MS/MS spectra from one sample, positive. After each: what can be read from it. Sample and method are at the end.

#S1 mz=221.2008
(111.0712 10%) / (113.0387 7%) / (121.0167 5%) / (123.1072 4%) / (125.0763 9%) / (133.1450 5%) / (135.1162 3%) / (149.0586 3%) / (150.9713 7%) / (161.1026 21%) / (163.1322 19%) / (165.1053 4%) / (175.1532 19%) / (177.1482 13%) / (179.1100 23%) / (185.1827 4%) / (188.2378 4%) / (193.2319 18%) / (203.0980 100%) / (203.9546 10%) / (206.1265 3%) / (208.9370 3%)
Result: No confident match or formula. Retention time: 2.1 min.

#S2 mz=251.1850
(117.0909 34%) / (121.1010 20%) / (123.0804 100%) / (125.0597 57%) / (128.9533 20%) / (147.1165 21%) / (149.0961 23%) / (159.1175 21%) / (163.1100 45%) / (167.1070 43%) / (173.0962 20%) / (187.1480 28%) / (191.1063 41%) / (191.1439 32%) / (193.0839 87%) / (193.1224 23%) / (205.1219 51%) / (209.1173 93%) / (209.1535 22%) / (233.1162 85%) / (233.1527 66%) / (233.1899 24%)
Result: Small ions: 117.0909 C6H13O2+. Retention time: 2.9 min.

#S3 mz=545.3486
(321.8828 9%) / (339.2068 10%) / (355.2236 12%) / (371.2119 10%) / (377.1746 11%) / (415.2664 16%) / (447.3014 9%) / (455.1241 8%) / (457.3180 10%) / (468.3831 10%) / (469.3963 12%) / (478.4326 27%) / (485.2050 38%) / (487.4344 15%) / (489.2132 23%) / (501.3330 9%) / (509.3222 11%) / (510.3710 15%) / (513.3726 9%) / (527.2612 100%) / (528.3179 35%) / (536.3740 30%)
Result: Tentative composition C31H50N2O4P+. Another ion of the same compound would help confirm this. Some main peaks are unassigned, so the spectrum may be mixed. Retention time: 5.3 min.

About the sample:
Instrument: LTQ Velos ETD
Run type: pooled QC
Method: LC-MS/MS lipidomics positive mode
Dataset: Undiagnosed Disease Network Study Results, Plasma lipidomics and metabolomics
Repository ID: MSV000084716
